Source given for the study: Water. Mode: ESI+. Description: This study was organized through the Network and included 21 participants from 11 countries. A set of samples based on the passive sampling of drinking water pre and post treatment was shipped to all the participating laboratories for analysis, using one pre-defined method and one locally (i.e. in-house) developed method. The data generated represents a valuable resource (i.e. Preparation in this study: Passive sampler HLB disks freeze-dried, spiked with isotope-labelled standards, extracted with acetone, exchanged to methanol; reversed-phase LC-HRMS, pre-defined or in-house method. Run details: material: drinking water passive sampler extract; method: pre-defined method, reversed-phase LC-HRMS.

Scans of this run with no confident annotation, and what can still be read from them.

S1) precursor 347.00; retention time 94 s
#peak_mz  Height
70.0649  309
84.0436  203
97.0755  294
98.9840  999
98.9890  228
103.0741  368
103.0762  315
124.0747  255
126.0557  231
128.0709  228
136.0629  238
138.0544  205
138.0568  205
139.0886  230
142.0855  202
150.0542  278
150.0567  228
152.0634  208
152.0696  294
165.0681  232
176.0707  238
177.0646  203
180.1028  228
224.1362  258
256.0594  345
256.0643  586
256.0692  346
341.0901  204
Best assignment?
Small ions: 128.0709 C6H10NO2+, 70.0649 C4H8N+. Possible markers: 70.0649 (proline immonium).

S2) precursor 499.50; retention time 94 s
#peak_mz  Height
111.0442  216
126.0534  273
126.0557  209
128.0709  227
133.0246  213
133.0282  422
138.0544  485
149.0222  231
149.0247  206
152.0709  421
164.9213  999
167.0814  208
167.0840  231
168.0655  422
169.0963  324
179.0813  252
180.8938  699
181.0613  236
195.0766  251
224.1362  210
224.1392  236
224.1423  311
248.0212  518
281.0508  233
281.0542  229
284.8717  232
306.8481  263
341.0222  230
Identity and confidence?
Likely inorganic or metal-containing ion. A better scan would help confirm this.

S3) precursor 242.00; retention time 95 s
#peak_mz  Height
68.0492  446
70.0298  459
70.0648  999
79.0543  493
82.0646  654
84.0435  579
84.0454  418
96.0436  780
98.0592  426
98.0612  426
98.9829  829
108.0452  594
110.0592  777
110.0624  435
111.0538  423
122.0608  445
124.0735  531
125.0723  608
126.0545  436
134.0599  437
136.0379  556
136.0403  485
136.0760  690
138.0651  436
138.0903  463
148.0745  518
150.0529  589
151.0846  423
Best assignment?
Likely inorganic or metal-containing ion. A better scan would help confirm this.

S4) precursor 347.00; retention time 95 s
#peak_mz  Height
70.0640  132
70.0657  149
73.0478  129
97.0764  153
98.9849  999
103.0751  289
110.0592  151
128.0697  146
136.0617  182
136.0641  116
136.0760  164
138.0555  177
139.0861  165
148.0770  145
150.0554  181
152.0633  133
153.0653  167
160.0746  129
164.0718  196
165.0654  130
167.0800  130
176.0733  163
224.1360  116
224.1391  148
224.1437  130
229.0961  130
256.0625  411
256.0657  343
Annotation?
Small ions: 138.0555 C7H8NO2+, 136.0760 C8H10NO+, 136.0617 C5H6N5+, 103.0751 C5H11O2+, 97.0764 C5H9N2+. Possible markers: 136.0760 (tyrosine immonium), 136.0617 (protonated adenine).

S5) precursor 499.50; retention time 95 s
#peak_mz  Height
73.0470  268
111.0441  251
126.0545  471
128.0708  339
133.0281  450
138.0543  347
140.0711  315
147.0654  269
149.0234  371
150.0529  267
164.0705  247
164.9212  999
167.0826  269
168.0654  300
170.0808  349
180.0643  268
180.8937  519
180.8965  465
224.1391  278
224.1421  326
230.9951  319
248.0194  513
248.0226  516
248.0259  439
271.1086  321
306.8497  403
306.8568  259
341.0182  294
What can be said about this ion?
Likely inorganic or metal-containing ion. A better scan would help confirm this.

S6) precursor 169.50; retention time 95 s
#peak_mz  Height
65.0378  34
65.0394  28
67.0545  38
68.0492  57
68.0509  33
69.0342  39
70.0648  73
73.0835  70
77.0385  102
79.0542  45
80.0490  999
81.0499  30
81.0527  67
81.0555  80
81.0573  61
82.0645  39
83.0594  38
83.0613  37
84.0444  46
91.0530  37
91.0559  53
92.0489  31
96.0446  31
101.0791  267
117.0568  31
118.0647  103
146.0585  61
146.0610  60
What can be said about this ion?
Unassigned.

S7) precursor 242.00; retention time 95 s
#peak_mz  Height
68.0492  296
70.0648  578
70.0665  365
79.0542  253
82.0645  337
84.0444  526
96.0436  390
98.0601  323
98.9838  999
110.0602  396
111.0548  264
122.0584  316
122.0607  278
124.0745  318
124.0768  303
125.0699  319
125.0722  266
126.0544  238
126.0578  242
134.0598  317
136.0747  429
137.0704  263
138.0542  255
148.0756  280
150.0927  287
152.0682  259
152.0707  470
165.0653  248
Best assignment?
Likely inorganic or metal-containing ion. A better scan would help confirm this.

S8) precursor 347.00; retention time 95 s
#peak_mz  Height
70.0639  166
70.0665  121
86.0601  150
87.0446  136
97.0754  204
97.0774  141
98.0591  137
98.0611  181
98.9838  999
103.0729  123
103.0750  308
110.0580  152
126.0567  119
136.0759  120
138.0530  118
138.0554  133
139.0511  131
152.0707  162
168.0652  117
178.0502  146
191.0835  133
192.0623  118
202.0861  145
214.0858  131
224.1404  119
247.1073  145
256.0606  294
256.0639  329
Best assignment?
Small ions: 138.0554 C7H8NO2+, 136.0759 C8H10NO+, 103.0750 C5H11O2+, 87.0446 C4H7O2+, 86.0601 C4H8NO+.

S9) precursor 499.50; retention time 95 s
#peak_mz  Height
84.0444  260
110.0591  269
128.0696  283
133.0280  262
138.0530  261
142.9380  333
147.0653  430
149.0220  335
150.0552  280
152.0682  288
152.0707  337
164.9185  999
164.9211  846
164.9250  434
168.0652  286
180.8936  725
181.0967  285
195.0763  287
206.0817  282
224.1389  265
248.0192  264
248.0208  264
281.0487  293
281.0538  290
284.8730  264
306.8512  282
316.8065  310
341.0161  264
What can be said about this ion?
Likely inorganic or metal-containing ion. A better scan would help confirm this.

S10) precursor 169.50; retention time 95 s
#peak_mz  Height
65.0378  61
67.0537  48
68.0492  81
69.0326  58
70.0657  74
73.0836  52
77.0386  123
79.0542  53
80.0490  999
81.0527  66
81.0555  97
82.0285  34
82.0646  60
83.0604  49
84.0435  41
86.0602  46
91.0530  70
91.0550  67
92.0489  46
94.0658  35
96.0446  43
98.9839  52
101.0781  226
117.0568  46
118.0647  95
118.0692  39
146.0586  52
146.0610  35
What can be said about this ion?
Not annotated.

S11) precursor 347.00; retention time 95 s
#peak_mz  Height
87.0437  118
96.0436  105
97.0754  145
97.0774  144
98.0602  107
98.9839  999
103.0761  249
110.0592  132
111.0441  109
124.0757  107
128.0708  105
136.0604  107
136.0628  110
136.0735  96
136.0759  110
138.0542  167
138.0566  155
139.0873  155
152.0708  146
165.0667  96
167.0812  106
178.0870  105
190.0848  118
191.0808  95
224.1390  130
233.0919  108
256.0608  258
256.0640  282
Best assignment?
Small ions: 136.0759 C8H10NO+, 128.0708 C6H10NO2+, 124.0757 C7H10NO+, 111.0441 C6H7O2+, 98.0602 C5H8NO+, 87.0437 C4H7O2+.

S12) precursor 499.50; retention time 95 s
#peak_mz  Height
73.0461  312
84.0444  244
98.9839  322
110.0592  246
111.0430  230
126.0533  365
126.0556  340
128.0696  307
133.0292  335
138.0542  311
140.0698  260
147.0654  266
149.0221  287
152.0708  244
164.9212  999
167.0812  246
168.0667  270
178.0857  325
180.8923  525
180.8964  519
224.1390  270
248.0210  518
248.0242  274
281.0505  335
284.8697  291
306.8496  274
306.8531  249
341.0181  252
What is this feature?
Likely inorganic or metal-containing ion. A better scan would help confirm this.

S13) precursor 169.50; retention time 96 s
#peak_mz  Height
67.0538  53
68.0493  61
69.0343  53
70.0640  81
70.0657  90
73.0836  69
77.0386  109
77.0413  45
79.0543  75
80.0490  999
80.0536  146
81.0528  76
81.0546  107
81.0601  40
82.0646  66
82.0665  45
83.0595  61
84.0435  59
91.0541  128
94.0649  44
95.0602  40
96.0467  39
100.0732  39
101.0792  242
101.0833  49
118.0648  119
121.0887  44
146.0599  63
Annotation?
Not annotated.

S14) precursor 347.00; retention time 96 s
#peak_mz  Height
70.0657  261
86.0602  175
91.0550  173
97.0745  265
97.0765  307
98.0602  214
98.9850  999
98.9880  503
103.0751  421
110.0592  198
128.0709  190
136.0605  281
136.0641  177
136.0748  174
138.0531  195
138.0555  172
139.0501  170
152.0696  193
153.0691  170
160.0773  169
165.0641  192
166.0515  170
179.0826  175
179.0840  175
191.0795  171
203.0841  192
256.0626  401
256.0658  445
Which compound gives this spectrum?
Small ions: 139.0501 C6H7N2O2+, 138.0555 C7H8NO2+, 128.0709 C6H10NO2+, 103.0751 C5H11O2+, 98.0602 C5H8NO+, 97.0765 C5H9N2+, 86.0602 C4H8NO+.

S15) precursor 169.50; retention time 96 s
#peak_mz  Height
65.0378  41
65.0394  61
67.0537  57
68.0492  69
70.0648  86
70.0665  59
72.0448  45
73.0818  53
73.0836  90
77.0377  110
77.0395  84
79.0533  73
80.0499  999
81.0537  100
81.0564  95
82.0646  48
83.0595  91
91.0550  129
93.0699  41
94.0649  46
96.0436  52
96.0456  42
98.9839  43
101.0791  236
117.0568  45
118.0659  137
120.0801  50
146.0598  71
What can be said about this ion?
No annotation.

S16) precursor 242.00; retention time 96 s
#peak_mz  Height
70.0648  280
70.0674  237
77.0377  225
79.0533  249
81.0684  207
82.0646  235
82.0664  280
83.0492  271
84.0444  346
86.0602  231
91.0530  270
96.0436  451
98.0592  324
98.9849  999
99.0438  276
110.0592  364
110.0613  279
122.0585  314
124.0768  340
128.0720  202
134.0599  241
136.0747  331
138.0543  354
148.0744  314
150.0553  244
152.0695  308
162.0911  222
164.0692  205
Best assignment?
Unassigned.

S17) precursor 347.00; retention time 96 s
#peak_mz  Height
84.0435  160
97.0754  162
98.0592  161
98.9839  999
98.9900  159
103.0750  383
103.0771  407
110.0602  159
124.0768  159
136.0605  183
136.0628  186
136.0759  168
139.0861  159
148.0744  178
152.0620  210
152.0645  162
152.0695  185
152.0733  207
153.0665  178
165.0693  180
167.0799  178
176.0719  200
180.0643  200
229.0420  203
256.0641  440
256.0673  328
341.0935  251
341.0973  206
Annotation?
Small ions: 136.0759 C8H10NO+, 110.0602 C6H8NO+, 103.0750 C5H11O2+. Possible markers: 136.0759 (tyrosine immonium).

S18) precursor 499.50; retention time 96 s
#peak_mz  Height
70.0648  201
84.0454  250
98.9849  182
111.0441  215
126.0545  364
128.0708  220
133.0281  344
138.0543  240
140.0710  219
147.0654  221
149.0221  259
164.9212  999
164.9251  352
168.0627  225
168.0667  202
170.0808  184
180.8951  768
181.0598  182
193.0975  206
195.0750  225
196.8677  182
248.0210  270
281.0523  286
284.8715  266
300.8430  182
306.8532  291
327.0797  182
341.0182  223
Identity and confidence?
Likely inorganic or metal-containing ion. A better scan would help confirm this.

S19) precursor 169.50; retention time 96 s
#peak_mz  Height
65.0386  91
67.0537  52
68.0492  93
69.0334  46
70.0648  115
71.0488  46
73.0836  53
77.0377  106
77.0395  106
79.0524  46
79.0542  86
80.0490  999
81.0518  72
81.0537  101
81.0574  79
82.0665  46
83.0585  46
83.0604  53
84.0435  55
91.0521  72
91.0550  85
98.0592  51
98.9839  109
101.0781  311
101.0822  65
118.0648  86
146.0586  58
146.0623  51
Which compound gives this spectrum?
Not annotated.
